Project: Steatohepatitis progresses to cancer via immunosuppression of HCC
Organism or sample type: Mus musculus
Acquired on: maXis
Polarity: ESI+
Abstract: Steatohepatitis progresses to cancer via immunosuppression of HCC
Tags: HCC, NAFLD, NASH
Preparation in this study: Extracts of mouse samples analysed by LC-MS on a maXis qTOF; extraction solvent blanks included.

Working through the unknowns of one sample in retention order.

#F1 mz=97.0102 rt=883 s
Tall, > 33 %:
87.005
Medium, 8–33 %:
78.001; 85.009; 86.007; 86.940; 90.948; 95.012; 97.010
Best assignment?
Tentative composition C2H3F2O2+. This scan alone may not settle the call.

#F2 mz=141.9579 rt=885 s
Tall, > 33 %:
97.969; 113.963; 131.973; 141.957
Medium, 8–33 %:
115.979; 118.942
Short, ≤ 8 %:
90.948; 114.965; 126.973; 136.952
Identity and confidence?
Reads as inorganic or metal-containing ion. Confidence 0.80.

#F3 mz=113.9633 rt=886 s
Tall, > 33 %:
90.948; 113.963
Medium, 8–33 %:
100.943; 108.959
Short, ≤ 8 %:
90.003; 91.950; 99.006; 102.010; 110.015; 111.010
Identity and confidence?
Reads as inorganic or metal-containing ion. Confidence 0.80.

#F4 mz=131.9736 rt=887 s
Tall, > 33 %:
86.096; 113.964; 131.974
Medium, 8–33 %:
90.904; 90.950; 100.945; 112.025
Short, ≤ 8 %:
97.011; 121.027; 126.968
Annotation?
Reads as inorganic or metal-containing ion. Confidence 0.80.

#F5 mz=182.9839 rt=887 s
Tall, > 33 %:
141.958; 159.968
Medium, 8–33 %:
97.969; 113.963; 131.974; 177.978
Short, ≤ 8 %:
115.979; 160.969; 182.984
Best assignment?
Reads as inorganic or metal-containing ion. Confidence 0.80.

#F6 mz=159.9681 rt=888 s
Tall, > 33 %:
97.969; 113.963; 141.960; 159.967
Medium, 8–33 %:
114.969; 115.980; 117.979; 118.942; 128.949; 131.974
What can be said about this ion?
Mass differences fit CO to 131.974, CH2O2 to 113.963.

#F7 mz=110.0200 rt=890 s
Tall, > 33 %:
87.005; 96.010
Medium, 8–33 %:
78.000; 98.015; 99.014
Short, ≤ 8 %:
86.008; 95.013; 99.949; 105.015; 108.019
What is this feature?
Probably not a sample metabolite as such: magnesium adduct ion, MgC2H7O2Na+. Confidence 0.81.

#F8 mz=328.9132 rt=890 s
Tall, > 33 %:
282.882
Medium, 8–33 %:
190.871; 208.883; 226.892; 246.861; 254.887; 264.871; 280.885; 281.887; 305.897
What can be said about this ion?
Reads as inorganic or metal-containing ion. Confidence 0.80.

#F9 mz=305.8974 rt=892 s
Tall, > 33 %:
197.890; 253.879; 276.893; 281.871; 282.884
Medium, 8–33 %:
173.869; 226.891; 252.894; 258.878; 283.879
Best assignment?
Reads as inorganic or metal-containing ion. This scan alone may not settle the call. Confidence 0.78.

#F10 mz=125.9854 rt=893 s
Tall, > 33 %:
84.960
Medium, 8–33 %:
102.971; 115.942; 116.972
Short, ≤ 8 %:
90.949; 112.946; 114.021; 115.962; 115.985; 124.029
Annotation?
Reads as inorganic or metal-containing ion. Confidence 0.80.

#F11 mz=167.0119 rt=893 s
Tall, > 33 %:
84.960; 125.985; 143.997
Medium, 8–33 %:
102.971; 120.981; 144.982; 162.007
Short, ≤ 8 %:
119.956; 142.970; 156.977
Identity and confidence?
Reads as inorganic or metal-containing ion. Confidence 0.80.

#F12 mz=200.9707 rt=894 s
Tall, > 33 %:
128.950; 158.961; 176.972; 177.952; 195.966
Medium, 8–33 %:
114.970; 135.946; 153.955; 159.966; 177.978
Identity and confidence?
Reads as inorganic or metal-containing ion. Confidence 0.80.

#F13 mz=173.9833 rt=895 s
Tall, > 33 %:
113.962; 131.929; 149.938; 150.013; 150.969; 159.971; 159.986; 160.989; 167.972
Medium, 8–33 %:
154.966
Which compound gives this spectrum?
Reads as inorganic or metal-containing ion. This scan alone may not settle the call. Confidence 0.77.

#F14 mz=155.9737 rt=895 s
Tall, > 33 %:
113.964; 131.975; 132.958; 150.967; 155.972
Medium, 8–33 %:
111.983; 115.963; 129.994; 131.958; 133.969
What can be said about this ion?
Reads as inorganic or metal-containing ion. Confidence 0.80.

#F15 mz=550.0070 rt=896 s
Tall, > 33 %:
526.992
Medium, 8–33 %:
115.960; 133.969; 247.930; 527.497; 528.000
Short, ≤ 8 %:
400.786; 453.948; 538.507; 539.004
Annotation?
Reads as inorganic or metal-containing ion. This scan alone may not settle the call. Confidence 0.74.

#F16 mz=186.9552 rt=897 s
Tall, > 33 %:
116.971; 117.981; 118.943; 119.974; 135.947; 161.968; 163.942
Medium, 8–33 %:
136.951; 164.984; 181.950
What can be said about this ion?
Reads as inorganic or metal-containing ion. This scan alone may not settle the call. Confidence 0.78.

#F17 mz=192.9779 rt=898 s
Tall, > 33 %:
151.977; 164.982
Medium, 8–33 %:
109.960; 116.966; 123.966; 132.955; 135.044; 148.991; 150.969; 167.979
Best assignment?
Reads as inorganic or metal-containing ion. This scan alone may not settle the call. Confidence 0.77.

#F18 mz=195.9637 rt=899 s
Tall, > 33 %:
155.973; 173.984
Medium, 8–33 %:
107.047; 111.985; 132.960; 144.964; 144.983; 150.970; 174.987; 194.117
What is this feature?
Reads as inorganic or metal-containing ion. This scan alone may not settle the call. Confidence 0.78.

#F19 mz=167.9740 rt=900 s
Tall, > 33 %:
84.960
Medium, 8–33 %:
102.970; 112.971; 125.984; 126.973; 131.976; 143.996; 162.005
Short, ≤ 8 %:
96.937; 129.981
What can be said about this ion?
Reads as inorganic or metal-containing ion. This scan alone may not settle the call. Confidence 0.78.
